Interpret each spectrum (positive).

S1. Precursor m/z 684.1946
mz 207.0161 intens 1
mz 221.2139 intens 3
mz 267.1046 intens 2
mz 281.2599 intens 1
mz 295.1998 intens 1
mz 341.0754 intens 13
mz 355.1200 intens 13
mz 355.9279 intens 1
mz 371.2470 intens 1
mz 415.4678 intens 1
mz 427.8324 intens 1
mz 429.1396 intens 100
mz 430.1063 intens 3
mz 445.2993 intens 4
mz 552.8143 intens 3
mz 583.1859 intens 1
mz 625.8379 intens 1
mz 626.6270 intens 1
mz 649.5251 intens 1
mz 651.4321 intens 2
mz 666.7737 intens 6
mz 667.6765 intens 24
Reads as siloxane background ion. A better scan would help confirm this. Confidence 0.93. RT 34.5 min.

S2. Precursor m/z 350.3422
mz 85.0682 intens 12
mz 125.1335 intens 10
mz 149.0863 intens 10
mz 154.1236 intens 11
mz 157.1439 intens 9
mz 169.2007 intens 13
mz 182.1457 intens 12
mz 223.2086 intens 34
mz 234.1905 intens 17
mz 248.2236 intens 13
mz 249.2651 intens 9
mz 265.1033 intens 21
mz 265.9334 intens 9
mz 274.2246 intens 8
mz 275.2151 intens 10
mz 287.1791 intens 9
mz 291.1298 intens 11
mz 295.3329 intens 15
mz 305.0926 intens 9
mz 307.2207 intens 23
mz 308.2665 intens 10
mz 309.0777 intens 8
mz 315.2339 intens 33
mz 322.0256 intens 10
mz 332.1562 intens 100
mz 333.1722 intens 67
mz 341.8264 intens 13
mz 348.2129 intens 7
Low-mass fragments fit 154.1236 C9H16NO+, 125.1335 C9H17+. No confident formula. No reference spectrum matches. RT 37.5 min.

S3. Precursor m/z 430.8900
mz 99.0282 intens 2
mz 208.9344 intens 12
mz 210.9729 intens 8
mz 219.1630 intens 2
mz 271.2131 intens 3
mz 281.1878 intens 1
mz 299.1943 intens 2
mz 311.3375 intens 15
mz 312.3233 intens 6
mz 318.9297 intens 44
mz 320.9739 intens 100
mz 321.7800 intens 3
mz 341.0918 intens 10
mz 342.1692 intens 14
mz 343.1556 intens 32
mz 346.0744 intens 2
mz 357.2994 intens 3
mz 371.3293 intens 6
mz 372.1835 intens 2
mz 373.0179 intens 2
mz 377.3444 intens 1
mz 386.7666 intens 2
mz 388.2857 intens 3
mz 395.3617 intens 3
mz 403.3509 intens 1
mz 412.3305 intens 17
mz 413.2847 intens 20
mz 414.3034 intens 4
Reads as inorganic or metal-containing ion. A better scan would help confirm this. Confidence 0.78. RT 36.4 min.

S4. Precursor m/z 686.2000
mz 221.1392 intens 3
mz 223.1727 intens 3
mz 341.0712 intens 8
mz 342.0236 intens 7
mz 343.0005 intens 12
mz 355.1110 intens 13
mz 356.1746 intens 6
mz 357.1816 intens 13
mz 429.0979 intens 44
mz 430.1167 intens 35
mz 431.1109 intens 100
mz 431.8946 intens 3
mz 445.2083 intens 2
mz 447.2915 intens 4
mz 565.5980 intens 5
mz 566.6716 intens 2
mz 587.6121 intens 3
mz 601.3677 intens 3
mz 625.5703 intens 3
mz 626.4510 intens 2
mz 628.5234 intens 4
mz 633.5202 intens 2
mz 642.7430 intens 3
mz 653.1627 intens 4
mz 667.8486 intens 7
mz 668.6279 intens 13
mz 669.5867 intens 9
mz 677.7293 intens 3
Reads as siloxane background ion. A better scan would help confirm this. Confidence 0.93. RT 36.2 min.

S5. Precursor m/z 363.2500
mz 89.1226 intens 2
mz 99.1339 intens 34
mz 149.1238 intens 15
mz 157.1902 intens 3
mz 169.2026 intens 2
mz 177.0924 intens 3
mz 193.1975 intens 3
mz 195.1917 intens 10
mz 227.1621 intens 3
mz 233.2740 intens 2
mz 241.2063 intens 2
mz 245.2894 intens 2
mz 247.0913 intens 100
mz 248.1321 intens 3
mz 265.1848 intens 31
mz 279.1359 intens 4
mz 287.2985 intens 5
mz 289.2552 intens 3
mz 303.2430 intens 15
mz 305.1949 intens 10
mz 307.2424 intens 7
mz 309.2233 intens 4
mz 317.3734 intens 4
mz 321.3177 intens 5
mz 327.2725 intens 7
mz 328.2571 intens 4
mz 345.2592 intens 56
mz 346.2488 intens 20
The ion is C22H35O4+. A better scan would help confirm this. Some main peaks are unassigned, so the spectrum may be mixed. RT 34.7 min.

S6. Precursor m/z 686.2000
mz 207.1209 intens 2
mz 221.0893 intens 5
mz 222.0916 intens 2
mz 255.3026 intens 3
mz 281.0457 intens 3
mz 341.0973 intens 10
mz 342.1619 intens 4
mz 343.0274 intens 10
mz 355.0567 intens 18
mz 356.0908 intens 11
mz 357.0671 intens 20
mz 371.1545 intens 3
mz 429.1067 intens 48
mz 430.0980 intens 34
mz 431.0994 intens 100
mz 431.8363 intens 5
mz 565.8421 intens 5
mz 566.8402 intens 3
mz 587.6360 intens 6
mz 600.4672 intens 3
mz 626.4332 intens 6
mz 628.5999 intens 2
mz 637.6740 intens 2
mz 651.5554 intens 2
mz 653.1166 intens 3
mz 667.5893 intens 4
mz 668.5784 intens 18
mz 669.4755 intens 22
Reads as siloxane background ion. A better scan would help confirm this. Confidence 0.93. RT 35.2 min.

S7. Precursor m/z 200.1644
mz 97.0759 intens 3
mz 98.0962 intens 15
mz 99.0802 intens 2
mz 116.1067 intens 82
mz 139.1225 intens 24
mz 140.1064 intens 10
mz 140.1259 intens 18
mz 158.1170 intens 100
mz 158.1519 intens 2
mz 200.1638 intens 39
Ion C11H22NO2+, likely [M+H]+ of C11H21NO2; structure open. Confidence 0.74. RT 37.7 min.
Peak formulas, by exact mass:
  98.0962 C6H12N+
  116.1067 C6H14NO+
  140.1064 C8H14NO+
  158.1170 C8H16NO2+
  200.1638 C11H22NO2+ precursor

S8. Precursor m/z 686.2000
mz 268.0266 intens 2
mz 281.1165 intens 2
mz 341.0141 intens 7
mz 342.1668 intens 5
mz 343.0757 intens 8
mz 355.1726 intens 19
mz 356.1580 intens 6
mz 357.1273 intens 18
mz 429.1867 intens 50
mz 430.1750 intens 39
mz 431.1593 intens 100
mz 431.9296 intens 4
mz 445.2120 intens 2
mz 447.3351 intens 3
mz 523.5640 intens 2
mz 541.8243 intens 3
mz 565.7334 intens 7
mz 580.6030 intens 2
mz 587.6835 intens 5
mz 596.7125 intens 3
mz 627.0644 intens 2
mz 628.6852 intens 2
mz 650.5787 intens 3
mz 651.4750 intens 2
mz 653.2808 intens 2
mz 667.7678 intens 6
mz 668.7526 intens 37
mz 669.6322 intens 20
Reads as siloxane background ion. A better scan would help confirm this. Confidence 0.93. RT 34.2 min.

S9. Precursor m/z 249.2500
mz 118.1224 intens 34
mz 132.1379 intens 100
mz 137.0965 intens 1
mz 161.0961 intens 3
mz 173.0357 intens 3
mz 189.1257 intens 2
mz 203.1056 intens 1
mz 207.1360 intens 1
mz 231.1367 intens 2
No confident formula. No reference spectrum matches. RT 36.6 min.

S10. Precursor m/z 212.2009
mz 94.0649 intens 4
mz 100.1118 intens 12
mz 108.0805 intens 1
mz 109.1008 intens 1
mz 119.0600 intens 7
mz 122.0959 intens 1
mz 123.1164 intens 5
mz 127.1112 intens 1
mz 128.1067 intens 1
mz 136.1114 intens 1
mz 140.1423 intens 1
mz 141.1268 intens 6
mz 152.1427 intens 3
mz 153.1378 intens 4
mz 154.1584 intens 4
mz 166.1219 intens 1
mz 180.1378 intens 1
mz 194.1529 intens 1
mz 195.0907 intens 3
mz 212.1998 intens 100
Ion C13H26NO+, likely [M+H]+ of C13H25NO; structure open. Confidence 0.75. RT 37.1 min.
Peak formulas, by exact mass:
  94.0649 C6H8N+
  100.1118 C6H14N+
  108.0805 C7H10N+
  109.1008 C8H13+
  123.1164 C9H15+
  127.1112 C8H15O+
  128.1067 C7H14NO+
  140.1423 C9H18N+
  141.1268 C9H17O+
  152.1427 C10H18N+
  154.1584 C10H20N+
  212.1998 C13H26NO+ precursor

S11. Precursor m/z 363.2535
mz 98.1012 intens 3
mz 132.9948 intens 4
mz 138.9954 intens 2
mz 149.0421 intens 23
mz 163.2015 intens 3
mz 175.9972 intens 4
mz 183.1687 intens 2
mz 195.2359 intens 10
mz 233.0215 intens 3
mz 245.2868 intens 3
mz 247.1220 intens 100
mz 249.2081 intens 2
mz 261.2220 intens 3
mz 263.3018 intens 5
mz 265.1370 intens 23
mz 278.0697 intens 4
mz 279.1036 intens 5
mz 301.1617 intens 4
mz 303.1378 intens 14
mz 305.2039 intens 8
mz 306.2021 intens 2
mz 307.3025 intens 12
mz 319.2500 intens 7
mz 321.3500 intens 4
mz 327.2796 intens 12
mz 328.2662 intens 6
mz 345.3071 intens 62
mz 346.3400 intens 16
The ion is C22H35O4+. A better scan would help confirm this. Some main peaks are unassigned, so the spectrum may be mixed. RT 38.9 min.

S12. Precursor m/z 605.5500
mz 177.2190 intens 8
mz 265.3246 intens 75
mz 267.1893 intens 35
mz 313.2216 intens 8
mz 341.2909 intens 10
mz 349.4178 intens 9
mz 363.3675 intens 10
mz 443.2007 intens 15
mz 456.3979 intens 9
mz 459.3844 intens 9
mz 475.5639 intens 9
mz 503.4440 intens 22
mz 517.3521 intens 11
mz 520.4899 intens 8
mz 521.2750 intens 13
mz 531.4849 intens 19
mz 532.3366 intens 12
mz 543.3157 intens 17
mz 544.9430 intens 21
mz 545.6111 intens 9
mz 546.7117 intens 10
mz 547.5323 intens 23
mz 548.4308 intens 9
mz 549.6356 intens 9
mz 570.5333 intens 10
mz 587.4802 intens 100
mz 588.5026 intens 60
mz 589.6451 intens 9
The ion is C39H73O4+. A better scan would help confirm this. RT 36.1 min.

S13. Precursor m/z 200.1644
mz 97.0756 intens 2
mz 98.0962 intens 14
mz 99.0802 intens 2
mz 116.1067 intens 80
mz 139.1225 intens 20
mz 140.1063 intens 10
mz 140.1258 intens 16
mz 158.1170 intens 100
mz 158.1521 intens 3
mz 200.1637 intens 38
Ion C11H22NO2+, likely [M+H]+ of C11H21NO2; structure open. Confidence 0.74. RT 39.8 min.
Peak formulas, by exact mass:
  98.0962 C6H12N+
  116.1067 C6H14NO+
  140.1063 C8H14NO+
  158.1170 C8H16NO2+
  200.1637 C11H22NO2+ precursor

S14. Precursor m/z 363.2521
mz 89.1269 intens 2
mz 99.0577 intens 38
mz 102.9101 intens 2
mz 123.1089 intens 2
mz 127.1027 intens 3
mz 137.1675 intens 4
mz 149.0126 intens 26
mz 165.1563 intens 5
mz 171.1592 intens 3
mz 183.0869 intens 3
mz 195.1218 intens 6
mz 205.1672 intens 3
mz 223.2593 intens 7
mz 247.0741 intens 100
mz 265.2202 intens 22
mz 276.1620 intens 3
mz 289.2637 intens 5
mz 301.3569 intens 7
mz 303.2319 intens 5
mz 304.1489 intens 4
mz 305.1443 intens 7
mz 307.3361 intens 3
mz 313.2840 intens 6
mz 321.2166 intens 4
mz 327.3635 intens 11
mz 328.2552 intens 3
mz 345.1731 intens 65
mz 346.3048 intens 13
The ion is C22H35O4+. A better scan would help confirm this. Some main peaks are unassigned, so the spectrum may be mixed. RT 35.7 min.

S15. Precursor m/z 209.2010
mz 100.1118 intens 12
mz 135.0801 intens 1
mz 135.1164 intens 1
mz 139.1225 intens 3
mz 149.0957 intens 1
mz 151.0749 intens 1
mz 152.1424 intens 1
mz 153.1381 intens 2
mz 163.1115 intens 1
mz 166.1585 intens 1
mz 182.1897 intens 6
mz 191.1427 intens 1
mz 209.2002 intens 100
Ion C13H25N2+, likely [M+H]+ of C13H24N2; structure open. Confidence 0.82. RT 38.0 min.
Peak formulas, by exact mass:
  100.1118 C6H14N+
  135.1164 C10H15+
  139.1225 C8H15N2+
  152.1424 C10H18N+
  153.1381 C9H17N2+
  166.1585 C11H20N+
  182.1897 C12H24N+
  209.2002 C13H25N2+ precursor

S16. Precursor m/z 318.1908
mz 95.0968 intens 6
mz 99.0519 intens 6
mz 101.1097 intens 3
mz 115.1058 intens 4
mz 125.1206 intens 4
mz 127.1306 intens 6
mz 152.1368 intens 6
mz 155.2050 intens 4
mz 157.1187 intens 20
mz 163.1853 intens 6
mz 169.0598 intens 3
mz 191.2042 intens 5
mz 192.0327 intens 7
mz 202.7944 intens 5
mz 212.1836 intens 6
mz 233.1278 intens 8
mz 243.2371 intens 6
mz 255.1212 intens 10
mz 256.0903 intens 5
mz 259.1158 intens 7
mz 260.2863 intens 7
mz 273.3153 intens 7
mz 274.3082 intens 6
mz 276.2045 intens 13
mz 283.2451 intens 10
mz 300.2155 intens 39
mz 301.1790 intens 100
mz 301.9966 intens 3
The ion is C15H28NO6+. A better scan would help confirm this. Some main peaks are unassigned, so the spectrum may be mixed. RT 35.9 min.

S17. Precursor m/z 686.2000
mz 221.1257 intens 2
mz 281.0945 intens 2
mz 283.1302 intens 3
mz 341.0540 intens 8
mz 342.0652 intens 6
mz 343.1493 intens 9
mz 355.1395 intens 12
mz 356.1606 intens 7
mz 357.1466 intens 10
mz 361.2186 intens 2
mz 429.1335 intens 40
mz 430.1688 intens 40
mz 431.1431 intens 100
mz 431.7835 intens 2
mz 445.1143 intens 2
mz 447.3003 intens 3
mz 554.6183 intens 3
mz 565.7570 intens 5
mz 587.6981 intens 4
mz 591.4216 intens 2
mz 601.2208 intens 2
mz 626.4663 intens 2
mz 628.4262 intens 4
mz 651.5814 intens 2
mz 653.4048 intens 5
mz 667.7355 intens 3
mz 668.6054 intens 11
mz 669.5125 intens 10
Reads as siloxane background ion. A better scan would help confirm this. Confidence 0.93. RT 38.3 min.

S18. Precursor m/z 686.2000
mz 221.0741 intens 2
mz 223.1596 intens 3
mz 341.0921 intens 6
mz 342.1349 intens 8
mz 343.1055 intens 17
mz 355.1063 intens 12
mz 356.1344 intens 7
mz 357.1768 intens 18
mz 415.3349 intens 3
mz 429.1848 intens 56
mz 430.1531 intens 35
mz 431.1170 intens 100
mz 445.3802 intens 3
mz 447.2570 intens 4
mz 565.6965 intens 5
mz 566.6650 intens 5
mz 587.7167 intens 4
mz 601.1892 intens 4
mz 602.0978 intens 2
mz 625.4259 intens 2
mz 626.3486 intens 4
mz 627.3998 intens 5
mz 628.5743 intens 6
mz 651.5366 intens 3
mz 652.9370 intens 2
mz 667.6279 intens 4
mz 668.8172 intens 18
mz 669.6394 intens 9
Reads as siloxane background ion. A better scan would help confirm this. Confidence 0.93. RT 37.3 min.

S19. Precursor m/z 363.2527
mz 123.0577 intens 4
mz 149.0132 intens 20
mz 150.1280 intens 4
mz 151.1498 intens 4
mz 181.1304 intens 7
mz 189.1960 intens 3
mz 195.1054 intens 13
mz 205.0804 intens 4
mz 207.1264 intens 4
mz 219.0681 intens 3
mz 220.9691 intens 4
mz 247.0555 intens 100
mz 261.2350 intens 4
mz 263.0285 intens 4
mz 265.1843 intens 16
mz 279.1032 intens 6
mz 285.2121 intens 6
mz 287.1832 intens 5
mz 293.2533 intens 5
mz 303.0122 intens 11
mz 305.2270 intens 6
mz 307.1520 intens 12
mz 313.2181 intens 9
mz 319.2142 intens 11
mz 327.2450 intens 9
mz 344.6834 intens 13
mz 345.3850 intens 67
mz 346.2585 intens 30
The ion is C22H35O4+. A better scan would help confirm this. Some main peaks are unassigned, so the spectrum may be mixed. RT 37.9 min.

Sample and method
Species: Homo sapiens
Acquired on: LTQ Orbitrap Velos
Method: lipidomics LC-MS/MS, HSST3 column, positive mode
Material: primary lung fibroblasts
Treatment: icMERS-CoV infection
Time: 36 h
Data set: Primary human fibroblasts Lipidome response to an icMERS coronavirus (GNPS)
